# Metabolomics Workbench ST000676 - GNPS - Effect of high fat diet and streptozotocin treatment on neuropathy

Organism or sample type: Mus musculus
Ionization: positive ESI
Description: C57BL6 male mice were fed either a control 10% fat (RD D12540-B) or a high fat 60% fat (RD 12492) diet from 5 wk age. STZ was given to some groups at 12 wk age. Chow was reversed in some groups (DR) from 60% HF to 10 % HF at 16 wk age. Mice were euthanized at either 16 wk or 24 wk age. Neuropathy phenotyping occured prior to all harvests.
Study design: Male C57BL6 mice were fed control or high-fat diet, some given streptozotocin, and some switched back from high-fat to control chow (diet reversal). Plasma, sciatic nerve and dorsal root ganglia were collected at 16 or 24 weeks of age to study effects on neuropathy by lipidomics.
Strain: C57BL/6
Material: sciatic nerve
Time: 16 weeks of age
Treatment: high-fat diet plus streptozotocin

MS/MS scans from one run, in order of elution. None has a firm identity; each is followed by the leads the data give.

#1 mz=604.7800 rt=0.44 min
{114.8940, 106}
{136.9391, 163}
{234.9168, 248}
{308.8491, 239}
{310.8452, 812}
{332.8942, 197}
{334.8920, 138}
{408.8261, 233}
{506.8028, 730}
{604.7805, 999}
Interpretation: Reads as inorganic or metal-containing ion.

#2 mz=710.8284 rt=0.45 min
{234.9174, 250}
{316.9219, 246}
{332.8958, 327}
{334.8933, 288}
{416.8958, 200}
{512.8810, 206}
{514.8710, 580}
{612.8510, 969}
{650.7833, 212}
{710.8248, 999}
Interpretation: Likely salt cluster ion: C9H13O20PNa7K2+.

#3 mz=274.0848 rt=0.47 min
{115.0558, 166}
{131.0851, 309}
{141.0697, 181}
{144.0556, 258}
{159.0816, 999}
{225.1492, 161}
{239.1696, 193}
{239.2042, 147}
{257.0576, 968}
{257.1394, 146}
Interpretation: Losses from the precursor: NH3 to 257.0576. Candidate ion formulas, none certain: C10H16N3O4S+ (score 0.53, explains 54%); C10H13FN3O5+ (score 0.11, explains 61%). Top candidate: [M+H]+ of C10H15N3O4S. If C10H16N3O4S+: fragments: 257.0576 C10H13N2O4S+, 144.0556 C8H6N3+. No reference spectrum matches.

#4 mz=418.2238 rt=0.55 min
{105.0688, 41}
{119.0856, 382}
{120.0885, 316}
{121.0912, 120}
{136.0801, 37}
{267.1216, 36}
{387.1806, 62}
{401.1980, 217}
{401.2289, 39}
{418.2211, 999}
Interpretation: Tentative composition C23H32NO6+. This spectrum alone may not be enough to confirm it.

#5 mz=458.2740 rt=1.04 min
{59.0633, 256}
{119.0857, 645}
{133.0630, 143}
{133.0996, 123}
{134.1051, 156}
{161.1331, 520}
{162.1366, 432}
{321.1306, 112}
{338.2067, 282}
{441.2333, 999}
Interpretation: By mass alone: 161.1331 C12H17+, 119.0857 C9H11+. No formula scored well. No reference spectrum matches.

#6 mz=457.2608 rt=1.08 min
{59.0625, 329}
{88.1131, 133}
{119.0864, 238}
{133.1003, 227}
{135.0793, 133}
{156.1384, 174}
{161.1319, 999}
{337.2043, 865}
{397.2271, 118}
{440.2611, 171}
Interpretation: By mass alone: 161.1319 C12H17+, 156.1384 C9H18NO+, 133.1003 C10H13+. No formula scored well. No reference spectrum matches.

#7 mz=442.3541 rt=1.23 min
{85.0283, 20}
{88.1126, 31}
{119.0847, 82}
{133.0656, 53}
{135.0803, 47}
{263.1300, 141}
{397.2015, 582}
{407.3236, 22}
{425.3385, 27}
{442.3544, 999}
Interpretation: By mass alone: 119.0847 C9H11+, 88.1126 C5H14N+. No formula scored well. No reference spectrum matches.

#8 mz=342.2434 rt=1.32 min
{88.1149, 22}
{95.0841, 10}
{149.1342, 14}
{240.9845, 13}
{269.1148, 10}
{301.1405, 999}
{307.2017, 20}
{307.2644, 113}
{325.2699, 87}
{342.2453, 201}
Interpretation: Tentative composition C22H32NO2+. Another ion of the same compound would help confirm this. Much of the strong signal is not assigned to this ion.

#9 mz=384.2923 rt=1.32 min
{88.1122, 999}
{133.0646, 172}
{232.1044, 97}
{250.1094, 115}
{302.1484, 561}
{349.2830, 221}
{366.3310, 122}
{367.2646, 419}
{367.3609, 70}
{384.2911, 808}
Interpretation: Losses from the precursor: NH3 to 367.2646. By mass alone: 88.1122 C5H14N+. No formula scored well. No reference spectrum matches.

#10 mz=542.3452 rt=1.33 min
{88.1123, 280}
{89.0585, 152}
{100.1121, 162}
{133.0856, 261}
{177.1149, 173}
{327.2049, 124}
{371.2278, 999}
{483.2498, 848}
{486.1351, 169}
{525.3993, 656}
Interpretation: By mass alone: 100.1121 C6H14N+, 89.0585 C4H9O2+, 88.1123 C5H14N+. No formula scored well. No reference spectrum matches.

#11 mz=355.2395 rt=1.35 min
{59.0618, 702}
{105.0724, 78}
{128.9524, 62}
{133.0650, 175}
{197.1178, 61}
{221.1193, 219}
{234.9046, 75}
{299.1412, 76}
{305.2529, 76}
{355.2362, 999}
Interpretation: Tentative composition C22H31N2O2+. Another ion of the same compound would help confirm this.

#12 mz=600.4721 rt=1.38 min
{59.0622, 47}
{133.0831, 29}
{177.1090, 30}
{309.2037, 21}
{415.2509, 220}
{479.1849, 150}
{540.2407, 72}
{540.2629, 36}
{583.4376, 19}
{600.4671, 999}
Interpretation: Tentative composition C30H66NO10+. This scan alone may not settle the call.

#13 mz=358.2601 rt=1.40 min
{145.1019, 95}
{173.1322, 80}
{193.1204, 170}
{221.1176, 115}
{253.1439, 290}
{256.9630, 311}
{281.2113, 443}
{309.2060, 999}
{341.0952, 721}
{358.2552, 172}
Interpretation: By mass alone: 145.1019 C11H13+. No formula scored well. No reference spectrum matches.

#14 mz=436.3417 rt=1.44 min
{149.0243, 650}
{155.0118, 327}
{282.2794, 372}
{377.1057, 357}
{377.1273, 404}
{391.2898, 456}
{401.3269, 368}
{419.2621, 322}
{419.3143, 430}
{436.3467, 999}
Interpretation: Tentative composition C26H46NO4+.

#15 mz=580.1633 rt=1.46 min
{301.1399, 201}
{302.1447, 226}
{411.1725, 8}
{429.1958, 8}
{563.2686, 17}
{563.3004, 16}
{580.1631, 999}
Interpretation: Candidate ion formulas, none certain: C24H31NNaO14+ (score 0.08, explains 81%). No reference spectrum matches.

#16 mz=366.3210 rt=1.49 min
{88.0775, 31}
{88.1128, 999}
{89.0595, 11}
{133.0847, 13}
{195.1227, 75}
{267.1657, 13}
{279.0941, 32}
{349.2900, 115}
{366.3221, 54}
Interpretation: Tentative composition C19H44NO5+.
Peaks: m/z 366.3221 precursor; m/z 195.1227 C8H19O5+

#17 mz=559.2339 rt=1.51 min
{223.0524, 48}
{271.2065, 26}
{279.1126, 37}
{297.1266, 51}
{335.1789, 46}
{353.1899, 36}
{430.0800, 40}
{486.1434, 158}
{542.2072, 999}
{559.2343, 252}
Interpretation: Losses from the precursor: NH3 to 542.2072. No formula scored well. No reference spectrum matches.

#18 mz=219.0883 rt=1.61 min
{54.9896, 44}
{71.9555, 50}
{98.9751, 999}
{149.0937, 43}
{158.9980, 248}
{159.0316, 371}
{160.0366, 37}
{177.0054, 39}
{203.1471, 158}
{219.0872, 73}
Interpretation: Reads as metal adduct ion.

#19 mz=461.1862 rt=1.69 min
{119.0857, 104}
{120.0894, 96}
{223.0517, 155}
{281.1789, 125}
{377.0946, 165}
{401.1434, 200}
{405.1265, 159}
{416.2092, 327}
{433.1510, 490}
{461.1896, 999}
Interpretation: By mass alone: 119.0857 C9H11+. No formula scored well. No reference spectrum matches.

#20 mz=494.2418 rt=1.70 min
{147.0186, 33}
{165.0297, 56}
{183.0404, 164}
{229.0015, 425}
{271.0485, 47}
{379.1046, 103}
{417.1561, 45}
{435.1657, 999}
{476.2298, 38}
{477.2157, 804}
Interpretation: Tentative composition C22H42NO7P2+. Another ion of the same compound would help confirm this.
Peaks: m/z 477.2157 C22H39O7P2+ loss of NH3; m/z 417.1561 C19H31O6P2+ loss of C3H11NO; m/z 379.1046 C15H25O7P2+; m/z 271.0485 C8H17O6P2+; m/z 229.0015 C5H11O6P2+; m/z 165.0297 C5H10O4P+

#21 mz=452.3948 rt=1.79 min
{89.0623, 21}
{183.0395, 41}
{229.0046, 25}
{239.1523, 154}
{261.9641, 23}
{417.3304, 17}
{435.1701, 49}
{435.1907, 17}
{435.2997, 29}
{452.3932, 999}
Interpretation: Tentative composition C24H54NO6+.

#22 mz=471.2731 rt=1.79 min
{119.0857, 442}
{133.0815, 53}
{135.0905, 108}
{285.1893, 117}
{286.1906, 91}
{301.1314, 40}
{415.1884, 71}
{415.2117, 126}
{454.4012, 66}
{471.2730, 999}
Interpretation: Losses from the precursor: C4H8 to 415.2117. By mass alone: 119.0857 C9H11+. No formula scored well. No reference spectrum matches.

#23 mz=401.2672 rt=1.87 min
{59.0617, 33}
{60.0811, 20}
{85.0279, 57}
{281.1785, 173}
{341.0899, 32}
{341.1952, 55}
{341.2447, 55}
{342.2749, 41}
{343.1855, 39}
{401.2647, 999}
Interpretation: Losses from the precursor: C2H4O2 to 341.2447. By mass alone: 85.0279 C4H5O2+, 60.0811 C3H10N+. No formula scored well. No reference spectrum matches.

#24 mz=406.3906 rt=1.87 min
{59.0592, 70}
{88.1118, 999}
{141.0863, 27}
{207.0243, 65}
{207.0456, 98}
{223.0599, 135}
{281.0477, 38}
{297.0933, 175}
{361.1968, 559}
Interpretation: By mass alone: 88.1118 C5H14N+, 59.0592 C2H7N2+. No formula scored well. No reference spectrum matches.

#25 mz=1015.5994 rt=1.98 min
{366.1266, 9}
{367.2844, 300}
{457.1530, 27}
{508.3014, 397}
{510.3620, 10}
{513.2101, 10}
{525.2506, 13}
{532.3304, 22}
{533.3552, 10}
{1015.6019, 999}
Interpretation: A weak lead: PE 19:1, C24H46NO8P, [2M+H]+. Another ion of the same compound would help confirm this.

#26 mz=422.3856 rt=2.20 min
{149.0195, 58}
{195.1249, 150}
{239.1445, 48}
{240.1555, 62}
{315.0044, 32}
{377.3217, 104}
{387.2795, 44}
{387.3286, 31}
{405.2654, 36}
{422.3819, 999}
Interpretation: Tentative composition C23H52NO5+. This scan alone may not settle the call.

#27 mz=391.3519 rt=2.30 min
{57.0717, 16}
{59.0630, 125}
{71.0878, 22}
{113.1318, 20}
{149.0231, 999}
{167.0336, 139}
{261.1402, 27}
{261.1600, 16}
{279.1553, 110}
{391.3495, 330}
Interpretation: Tentative composition C21H47N2O4+. Another ion of the same compound would help confirm this.

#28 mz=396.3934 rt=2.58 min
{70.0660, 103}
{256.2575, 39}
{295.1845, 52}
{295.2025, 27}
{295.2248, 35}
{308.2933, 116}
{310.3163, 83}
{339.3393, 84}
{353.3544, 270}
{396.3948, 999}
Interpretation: By mass alone: 70.0660 C4H8N+. Candidate ion formulas, none certain: C24H50N3O+ (score 0.10, explains 39%). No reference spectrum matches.

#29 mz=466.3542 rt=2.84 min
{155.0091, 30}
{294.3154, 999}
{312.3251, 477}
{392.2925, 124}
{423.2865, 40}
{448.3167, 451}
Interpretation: Candidate ion formulas, none certain: C27H48NO5+ (score 0.41, explains 88%). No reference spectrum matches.

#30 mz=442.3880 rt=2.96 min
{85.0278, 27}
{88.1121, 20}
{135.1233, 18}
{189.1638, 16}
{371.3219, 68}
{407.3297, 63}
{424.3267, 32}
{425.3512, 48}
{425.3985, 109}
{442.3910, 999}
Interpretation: Tentative composition C26H52NO4+. This scan alone may not settle the call.
